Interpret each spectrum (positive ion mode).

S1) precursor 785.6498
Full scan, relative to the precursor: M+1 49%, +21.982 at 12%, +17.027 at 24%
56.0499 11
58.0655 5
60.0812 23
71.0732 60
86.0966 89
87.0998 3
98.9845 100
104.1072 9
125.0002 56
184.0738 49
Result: Likely the lipid SM 40:2;O2 (C45H90N2O6P, [M]+). Retention time: 8.8 min. Collision energy 53.
Fragment ions: m/z 56.0499 C3H6N+ | m/z 58.0655 C3H8N+ | m/z 60.0812 C3H10N+ | m/z 86.0966 C5H12N+ | m/z 98.9845 H4O4P+ | m/z 104.1072 C5H14NO+ | m/z 125.0002 C2H6O4P+ | m/z 184.0738 C5H15NO4P+

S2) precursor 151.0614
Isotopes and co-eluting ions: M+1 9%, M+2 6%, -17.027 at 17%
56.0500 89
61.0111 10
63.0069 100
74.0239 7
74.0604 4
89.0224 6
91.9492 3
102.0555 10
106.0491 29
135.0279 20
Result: Ion formula C5H12NO2S+; adduct and structure open. The selected precursor is its M+1 isotope peak. Retention time: 9.2 min. Collision energy 53.

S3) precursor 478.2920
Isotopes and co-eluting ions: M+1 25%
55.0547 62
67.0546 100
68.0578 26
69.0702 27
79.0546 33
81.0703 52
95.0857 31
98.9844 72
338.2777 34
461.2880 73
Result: Likely the lipid LPE 18:2 (C23H44NO7P, [M+H]+). Retention time: 8.1 min. Collision energy 53.
Fragment ions: m/z 55.0547 C4H7+ | m/z 67.0546 C5H7+ | m/z 69.0702 C5H9+ | m/z 79.0546 C6H7+ | m/z 81.0703 C6H9+ | m/z 95.0857 C7H11+ | m/z 98.9844 H4O4P+

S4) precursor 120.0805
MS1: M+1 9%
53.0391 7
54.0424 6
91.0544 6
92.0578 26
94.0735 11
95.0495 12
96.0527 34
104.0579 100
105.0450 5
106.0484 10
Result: Ion formula C8H10N+; adduct and structure open. Possibly formed in the source. Much of the strong signal is not assigned to this ion. Retention time: 8.4 min. Collision energy 53.

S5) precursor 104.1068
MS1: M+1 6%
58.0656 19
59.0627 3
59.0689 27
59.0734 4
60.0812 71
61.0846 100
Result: Choline, C[N+](C)(C)CCO; C5H14NO, [M]+. No standard was run. Much of the strong signal is not assigned to this ion. Retention time: 8.4 min. Collision energy 53.

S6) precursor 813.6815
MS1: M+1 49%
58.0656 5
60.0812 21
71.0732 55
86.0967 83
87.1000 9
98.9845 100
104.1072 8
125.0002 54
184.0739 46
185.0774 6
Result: Lipid SM 42:2;O2 (C47H93N2O6P, [M+H]+); chains and positions are not fixed. This scan alone may not settle the call. Retention time: 8.8 min. Collision energy 53.
Fragment ions: m/z 58.0656 C3H8N+ | m/z 60.0812 C3H10N+ | m/z 86.0967 C5H12N+ | m/z 98.9845 H4O4P+ | m/z 104.1072 C5H14NO+ | m/z 125.0002 C2H6O4P+ | m/z 184.0739 C5H15NO4P+

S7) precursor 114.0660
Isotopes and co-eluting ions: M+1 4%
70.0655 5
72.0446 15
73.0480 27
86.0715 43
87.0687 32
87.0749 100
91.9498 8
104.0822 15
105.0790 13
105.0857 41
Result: Ion formula C4H8N3O+; adduct and structure open. This scan alone may not settle the call. Much of the strong signal is not assigned to this ion. Retention time: 8.7 min. Collision energy 53.

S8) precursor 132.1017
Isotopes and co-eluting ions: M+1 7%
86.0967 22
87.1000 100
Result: Ion formula C6H14NO2+; adduct and structure open. Much of the strong signal is not assigned to this ion. Retention time: 8.6 min. Collision energy 53.

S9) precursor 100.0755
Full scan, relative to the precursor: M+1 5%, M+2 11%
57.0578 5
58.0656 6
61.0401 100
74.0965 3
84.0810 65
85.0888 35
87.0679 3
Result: Ion formula probably C5H10NO+. Much of the strong signal is not assigned to this ion. Retention time: 7.6 min. Collision energy 53.

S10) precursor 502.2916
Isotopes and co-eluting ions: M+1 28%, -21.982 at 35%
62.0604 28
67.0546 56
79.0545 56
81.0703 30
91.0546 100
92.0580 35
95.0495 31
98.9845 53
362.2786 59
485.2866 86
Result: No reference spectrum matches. No confident formula. Retention time: 8.0 min. Collision energy 53.

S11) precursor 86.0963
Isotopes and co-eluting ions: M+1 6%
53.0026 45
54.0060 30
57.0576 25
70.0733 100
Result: Ion formula probably C5H12N+. This scan alone may not settle the call. Much of the strong signal is not assigned to this ion. Retention time: 8.6 min. Collision energy 53.

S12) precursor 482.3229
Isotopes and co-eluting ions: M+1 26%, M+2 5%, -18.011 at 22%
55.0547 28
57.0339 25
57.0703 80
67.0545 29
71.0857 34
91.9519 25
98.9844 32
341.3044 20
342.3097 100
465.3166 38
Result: Ion formula C23H49NO7P+; adduct and structure open. Retention time: 8.0 min. Collision energy 53.
Fragment ions: m/z 55.0547 C4H7+ | m/z 57.0339 C3H5O+ | m/z 57.0703 C4H9+ | m/z 67.0545 C5H7+ | m/z 71.0857 C5H11+ | m/z 98.9844 H4O4P+

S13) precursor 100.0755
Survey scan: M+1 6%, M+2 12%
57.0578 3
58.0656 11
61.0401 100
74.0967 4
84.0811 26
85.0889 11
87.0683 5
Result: Ion formula probably C5H10NO+. Much of the strong signal is not assigned to this ion. Retention time: 7.7 min. Collision energy 53.

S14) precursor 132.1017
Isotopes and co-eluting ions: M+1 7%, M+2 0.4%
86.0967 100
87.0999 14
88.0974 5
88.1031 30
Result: C6H14NO2+; most likely C6H13NO2 as [M+H]+. No structure assigned. Retention time: 8.6 min. Collision energy 53.
Ranked candidates for C6H13NO2 [M+H]+: 0.27 Leucine, CC(C)CC(N)C(=O)O | 0.05 Isoleucine, CCC(C)C(N)C(=O)O | 0.68 not listed
Fragment ions: m/z 86.0967 C5H12N+

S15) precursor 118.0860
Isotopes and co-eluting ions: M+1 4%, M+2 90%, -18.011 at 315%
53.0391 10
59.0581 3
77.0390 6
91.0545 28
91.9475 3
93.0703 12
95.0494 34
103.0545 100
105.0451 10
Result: Ion formula C5H12NO2+; adduct and structure open. Much of the strong signal is not assigned to this ion. Retention time: 7.6 min. Collision energy 53.

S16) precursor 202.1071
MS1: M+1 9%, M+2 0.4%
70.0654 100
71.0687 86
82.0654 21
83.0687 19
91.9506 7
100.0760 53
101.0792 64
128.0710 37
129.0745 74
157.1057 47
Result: C9H16NO4+; most likely C9H15NO4 as [M+H]+. No structure assigned. Much of the strong signal is not assigned to this ion. Retention time: 7.7 min. Collision energy 53.

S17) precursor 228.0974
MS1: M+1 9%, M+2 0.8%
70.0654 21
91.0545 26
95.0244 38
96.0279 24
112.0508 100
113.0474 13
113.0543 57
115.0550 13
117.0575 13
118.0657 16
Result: [M+H]+ of C9H13N3O4; best candidate, uncertain: Deoxycytidine, N=c1ccn(C2CC(O)C(CO)O2)c(O)n1. Retention time: 8.7 min. Collision energy 53.
Ranked candidates for C9H13N3O4 [M+H]+: 0.58 Deoxycytidine, N=c1ccn(C2CC(O)C(CO)O2)c(O)n1 | 0.04 Pentopyranine-C, N=c1ccn(C2OCC(O)CC2O)c(O)n1 | 0.04 CC1OC(n2ccc(N)nc2=O)C(O)C1O | 0.34 not listed
Fragment ions: m/z 70.0654 C4H8N+ | m/z 91.0545 C7H7+ | m/z 95.0244 C4H3N2O+ | m/z 112.0508 C4H6N3O+ | m/z 117.0575 C8H7N+• | m/z 118.0657 C8H8N+

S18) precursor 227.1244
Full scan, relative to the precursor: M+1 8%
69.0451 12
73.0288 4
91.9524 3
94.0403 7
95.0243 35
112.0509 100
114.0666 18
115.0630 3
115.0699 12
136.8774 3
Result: Ion formula C8H15N6O2+; adduct and structure open. This scan alone may not settle the call. Retention time: 8.7 min. Collision energy 53.
Ranked candidates for C4H7N3O [2M+H]+: 0.30 Creatinine, CN1CC(=O)NC1=N | 0.03 Cc1[nH]c(N)nc1O (in silico) | 0.67 not listed
Fragment ions: m/z 69.0451 C3H5N2+ | m/z 94.0403 C4H4N3+ | m/z 95.0243 C4H3N2O+ | m/z 112.0509 C4H6N3O+ | m/z 114.0666 C4H8N3O+

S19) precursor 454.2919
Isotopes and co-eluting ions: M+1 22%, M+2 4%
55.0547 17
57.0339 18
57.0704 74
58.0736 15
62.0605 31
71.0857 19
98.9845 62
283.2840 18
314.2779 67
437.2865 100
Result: Ion formula C21H45NO7P+; adduct and structure open. Retention time: 8.1 min. Collision energy 53.
Fragment ions: m/z 55.0547 C4H7+ | m/z 57.0339 C3H5O+ | m/z 57.0704 C4H9+ | m/z 62.0605 C2H8NO+ | m/z 71.0857 C5H11+ | m/z 98.9845 H4O4P+

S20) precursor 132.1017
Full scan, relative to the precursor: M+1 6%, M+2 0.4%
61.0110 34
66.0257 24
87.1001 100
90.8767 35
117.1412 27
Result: Ion formula C6H14NO2+; adduct and structure open. Much of the strong signal is not assigned to this ion. Retention time: 7.6 min. Collision energy 53.

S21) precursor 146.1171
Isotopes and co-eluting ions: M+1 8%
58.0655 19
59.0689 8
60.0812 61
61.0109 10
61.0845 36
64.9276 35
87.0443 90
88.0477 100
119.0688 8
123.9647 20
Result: Ion formula C7H16NO2+; adduct and structure open. Much of the strong signal is not assigned to this ion. Retention time: 8.8 min. Collision energy 53.

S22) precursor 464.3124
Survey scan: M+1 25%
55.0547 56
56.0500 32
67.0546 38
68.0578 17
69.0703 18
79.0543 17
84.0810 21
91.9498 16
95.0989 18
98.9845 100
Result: Ion formula probably C23H47NO6P+. Another ion of the same compound would help confirm this. Retention time: 7.9 min. Collision energy 53.
Fragment ions: m/z 55.0547 C4H7+ | m/z 56.0500 C3H6N+ | m/z 67.0546 C5H7+ | m/z 69.0703 C5H9+ | m/z 79.0543 C6H7+ | m/z 84.0810 C5H10N+ | m/z 98.9845 H4O4P+

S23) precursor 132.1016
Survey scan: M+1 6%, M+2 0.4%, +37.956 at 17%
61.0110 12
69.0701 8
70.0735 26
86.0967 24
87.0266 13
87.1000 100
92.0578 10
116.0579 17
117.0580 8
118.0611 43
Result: C6H14NO2+; most likely C6H13NO2 as [M+H]+. No structure assigned. Much of the strong signal is not assigned to this ion. Retention time: 8.9 min. Collision energy 53.

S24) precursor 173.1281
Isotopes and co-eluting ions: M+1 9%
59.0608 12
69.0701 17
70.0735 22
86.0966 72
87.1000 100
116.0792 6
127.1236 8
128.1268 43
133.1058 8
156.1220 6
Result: C8H17N2O2+; most likely C8H16N2O2 as [M+H]+. No structure assigned. Much of the strong signal is not assigned to this ion. Retention time: 8.1 min. Collision energy 53.

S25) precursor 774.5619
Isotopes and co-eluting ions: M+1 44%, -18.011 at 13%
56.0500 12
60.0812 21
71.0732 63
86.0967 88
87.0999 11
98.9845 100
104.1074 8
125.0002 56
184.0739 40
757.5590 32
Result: Tentatively the lipid PC 34:2;O (C42H80NO9P, [M+H]+). Retention time: 8.5 min. Collision energy 53.
Fragment ions: m/z 56.0500 C3H6N+ | m/z 60.0812 C3H10N+ | m/z 86.0967 C5H12N+ | m/z 98.9845 H4O4P+ | m/z 104.1074 C5H14NO+ | m/z 125.0002 C2H6O4P+ | m/z 184.0739 C5H15NO4P+

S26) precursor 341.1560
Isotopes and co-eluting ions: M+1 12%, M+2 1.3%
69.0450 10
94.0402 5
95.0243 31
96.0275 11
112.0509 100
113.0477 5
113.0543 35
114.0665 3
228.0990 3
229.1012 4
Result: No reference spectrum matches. No confident formula. Retention time: 8.7 min. Collision energy 53.

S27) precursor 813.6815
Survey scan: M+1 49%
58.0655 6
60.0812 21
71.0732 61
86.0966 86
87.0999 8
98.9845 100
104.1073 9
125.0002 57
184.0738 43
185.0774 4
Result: Lipid SM 42:2;O2 (C47H93N2O6P, [M+H]+); chains and positions are not fixed. This scan alone may not settle the call. Retention time: 8.8 min. Collision energy 53.
Fragment ions: m/z 58.0655 C3H8N+ | m/z 60.0812 C3H10N+ | m/z 86.0966 C5H12N+ | m/z 98.9845 H4O4P+ | m/z 104.1073 C5H14NO+ | m/z 125.0002 C2H6O4P+ | m/z 184.0738 C5H15NO4P+

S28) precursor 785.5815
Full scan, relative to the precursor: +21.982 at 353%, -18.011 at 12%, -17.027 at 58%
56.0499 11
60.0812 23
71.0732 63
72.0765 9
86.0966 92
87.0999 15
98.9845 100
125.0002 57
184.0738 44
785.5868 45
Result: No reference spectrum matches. No confident formula. Retention time: 8.3 min. Collision energy 53.

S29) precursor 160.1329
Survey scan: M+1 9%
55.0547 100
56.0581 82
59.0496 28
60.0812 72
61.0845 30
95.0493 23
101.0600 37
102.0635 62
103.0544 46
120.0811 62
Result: Ion formula C8H18NO2+; adduct and structure open. Much of the strong signal is not assigned to this ion. Retention time: 8.0 min. Collision energy 53.

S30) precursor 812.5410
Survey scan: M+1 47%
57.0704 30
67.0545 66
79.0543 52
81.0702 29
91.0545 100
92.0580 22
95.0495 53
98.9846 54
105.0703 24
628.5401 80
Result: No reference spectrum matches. No confident formula. Retention time: 7.5 min. Collision energy 53.

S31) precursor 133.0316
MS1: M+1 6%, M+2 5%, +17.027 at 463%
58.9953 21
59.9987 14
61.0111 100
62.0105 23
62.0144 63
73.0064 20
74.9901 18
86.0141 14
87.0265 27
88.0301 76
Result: Ion formula probably C5H9O2S+. Retention time: 9.3 min. Collision energy 53.
Ranked candidates: 0.08 methyl 3-sulfanylidenebutanoate, COC(=O)CC(C)=S as [M+H]+ | 0.07 2-Carboxy-1-methylthietanium, C[S+]1CCC1C(=O)O as [M]+ | 0.05 CC1=CCS(=O)(=O)C1 as [M+H]+ | 0.80 not listed
Fragment ions: m/z 58.9953 C2H3S+ | m/z 61.0111 C2H5S+ | m/z 74.9901 C2H3OS+ | m/z 87.0265 C4H7S+

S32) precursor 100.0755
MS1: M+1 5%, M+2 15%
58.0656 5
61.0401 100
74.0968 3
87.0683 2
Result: Ion formula probably C5H10NO+. This scan alone may not settle the call. Much of the strong signal is not assigned to this ion. Retention time: 7.3 min. Collision energy 53.

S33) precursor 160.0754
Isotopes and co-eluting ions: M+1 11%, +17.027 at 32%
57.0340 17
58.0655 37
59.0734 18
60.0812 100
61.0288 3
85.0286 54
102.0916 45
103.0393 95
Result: Ion formula probably C10H10NO+. This scan alone may not settle the call. Much of the strong signal is not assigned to this ion. Retention time: 9.4 min. Collision energy 53.

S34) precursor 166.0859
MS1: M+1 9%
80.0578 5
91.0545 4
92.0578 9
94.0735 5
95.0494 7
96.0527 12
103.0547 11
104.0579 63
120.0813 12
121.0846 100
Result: Ion formula C9H12NO2+; adduct and structure open. Much of the strong signal is not assigned to this ion. Retention time: 8.4 min. Collision energy 53.

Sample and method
Organism: Rattus norvegicus
Instrument: Thermo Q Exactive Orbitrap
Health: control (group housed)
Material: serum
Treatment: vehicle (saline)
Time: 3 weeks treatment
Sample: chromatography: HILIC; SeQuant ZIC-HILIC (150 x 2.1mm,5um); group: Control
Data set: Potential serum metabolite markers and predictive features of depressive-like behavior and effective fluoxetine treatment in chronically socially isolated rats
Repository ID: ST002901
